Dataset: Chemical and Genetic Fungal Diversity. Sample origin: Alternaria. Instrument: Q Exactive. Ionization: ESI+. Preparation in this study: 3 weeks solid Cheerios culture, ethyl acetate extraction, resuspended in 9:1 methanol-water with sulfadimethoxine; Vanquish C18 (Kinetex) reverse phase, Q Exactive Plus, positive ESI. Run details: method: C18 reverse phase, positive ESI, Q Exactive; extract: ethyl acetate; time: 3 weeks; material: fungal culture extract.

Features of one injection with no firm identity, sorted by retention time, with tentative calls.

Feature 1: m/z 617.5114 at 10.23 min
617.5112:1000 "C39H69O5+ precursor"
599.5003:176 "C39H67O4+ loss of H2O"
339.2886:213 "C21H39O3+"
335.2569:132 "C21H35O3+"
261.2210:214 "C18H29O+"
149.1322:167 "C11H17+"
147.1167:106 "C11H15+"
135.1165:222 "C10H15+"
123.1166:149 "C9H15+"
121.1010:241 "C9H13+"
119.0854:108 "C9H11+"
109.1010:282 "C8H13+"
107.0853:154 "C8H11+"
97.1010:159 "C7H13+"
95.0854:482 "C7H11+"
93.0698:188 "C7H9+"
83.0854:214 "C6H11+"
81.0698:461 "C6H9+"
79.0541:108 "C6H7+"
69.0699:204 "C5H9+"
67.0543:307 "C5H7+"
57.0701:123 "C4H9+"
Assignment: Best ion formula, uncertain: C39H69O5+.

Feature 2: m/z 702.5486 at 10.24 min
482.3913:72
481.3876:396 "C29H53O5+"
468.3746:110
467.3719:597 "C28H51O5+"
398.2608:131
397.2574:1000
383.2420:68 "C21H35O6+"
173.1169:187 "C9H17O3+"
169.1219:66 "C10H17O2+"
155.1062:77 "C9H15O2+"
137.0959:141 "C9H13O+"
119.0854:112 "C9H11+"
109.1010:798 "C8H13+"
95.0854:132 "C7H11+"
91.0540:49 "C7H7+"
85.1010:54 "C6H13+"
83.0854:66 "C6H11+"
81.0697:88 "C6H9+"
71.0854:85 "C5H11+"
71.0491:369 "C4H7O+"
67.0542:349 "C5H7+"
57.0701:94 "C4H9+"
Assignment: Likely formula C39H72O9 ([M+NH4]+, ion C39H76NO9+).

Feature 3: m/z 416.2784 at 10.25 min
416.2787:135 "C25H38NO4+ precursor"
399.2714:163
398.2679:970 "C25H36NO3+ loss of H2O"
380.2572:201 "C25H34NO2+ loss of 2 H2O"
375.1181:281
374.1228:268
347.1410:1000
346.1279:119
344.2206:138 "C21H30NO3+ loss of C4H8O"
333.0880:240
326.2104:124 "C21H28NO2+ loss of C4H10O2"
291.0780:162
263.0830:92
235.0880:128
214.1069:180 "C10H16NO4+"
200.0913:807 "C9H14NO4+"
168.1015:248 "C9H14NO2+"
161.1320:113 "C12H17+"
156.1016:234 "C8H14NO2+"
119.0853:89 "C9H11+"
83.0490:141 "C5H7O+"
58.0653:93 "C3H8N+"
Assignment: Likely formula C25H37NO4 ([M+H]+, ion C25H38NO4+).
Possible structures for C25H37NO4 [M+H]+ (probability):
- CC1CC(C)C2C(C=CC(C3(C)OC3C)C2C(=O)C2=C(O)C(C(C)C)N(C)C2=O)C1 0.26
- something else 0.74

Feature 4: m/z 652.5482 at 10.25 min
339.2882:970 "C21H39O3+"
338.2762:314
337.2733:330 "C21H37O3+"
335.2575:709 "C21H35O3+"
261.2207:521 "C18H29O+"
243.2106:263 "C18H27+"
149.1324:292 "C11H17+"
135.1166:370 "C10H15+"
123.1167:263 "C9H15+"
121.1009:444 "C9H13+"
119.0853:280 "C9H11+"
109.1010:963 "C8H13+"
107.0852:289 "C8H11+"
97.1011:244 "C7H13+"
95.0854:1000 "C7H11+"
93.0697:443 "C7H9+"
83.0854:420 "C6H11+"
81.0697:911 "C6H9+"
71.0855:271 "C5H11+"
69.0699:477 "C5H9+"
67.0542:858 "C5H7+"
57.0701:300 "C4H9+"
Assignment: Best ion formula, uncertain: C39H74NO6+.

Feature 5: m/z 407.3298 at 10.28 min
407.3306:261 "C29H43O+ precursor"
376.3072:76
375.3035:354 "C28H39+ loss of CH4O"
349.2879:75 "C26H37+ loss of C3H6O"
251.1789:381 "C19H23+ loss of C10H20O"
250.1703:122 "C19H22+•"
249.1633:203 "C19H21+ loss of C10H22O"
210.1126:177
209.1321:163 "C16H17+ loss of C13H26O"
197.1322:124 "C15H17+"
195.1166:87 "C15H15+"
183.1166:84 "C14H15+"
157.1008:205 "C12H13+"
155.0852:165 "C12H11+"
154.0495:207
125.1323:93 "C9H17+"
109.1010:82 "C8H13+"
95.0853:111 "C7H11+"
83.0854:303 "C6H11+"
81.0697:166 "C6H9+"
69.0698:1000 "C5H9+"
57.0701:177 "C4H9+"
Assignment: Best ion formula, uncertain: C29H43O+.
Possible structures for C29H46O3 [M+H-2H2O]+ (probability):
- COC1C=C2C(=CCC3(C)C2CCC3C(C)C=CC(C)C(C)C)C2(C)CCC(O)CC12O 0.17
- something else 0.83

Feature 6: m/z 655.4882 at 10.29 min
655.4885:1000 "C39H68NaO6+ precursor"
638.6051:69
376.2528:27
375.2495:165 "C21H36NaO4+"
373.2339:22 "C21H34NaO4+"
337.2733:29 "C21H37O3+"
319.2236:237 "C18H32NaO3+"
317.2079:72 "C18H30NaO3+"
300.2895:26
282.2786:82
264.2675:51
179.0698:24 "C10H11O3+"
109.1012:51 "C8H13+"
97.1009:26 "C7H13+"
95.0852:59 "C7H11+"
93.0697:22 "C7H9+"
83.0852:27 "C6H11+"
81.0697:59 "C6H9+"
69.0699:44 "C5H9+"
67.0542:34 "C5H7+"
60.0445:84
57.0701:31 "C4H9+"
Assignment: Best ion formula, uncertain: C39H68NaO6+.

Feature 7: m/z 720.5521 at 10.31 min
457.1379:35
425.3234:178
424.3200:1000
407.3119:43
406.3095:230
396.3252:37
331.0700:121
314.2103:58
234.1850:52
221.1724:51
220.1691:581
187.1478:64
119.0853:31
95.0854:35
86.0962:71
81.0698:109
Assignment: Small ions: 86.0962 C5H12N+, 81.0698 C6H9+. No confident formula. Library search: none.

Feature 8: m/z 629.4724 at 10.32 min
629.4721:1000 "C37H66NaO6+ precursor"
374.2380:29
373.2340:178 "C21H34NaO4+"
318.2104:36
317.2079:331 "C18H30NaO3+"
317.1706:11
313.2725:32 "C19H37O3+"
109.1010:11
95.0853:33 "C7H11+"
83.0856:10
71.0854:29 "C5H11+"
57.0700:29 "C4H9+"
Assignment: Best ion formula, uncertain: C37H66NaO6+.
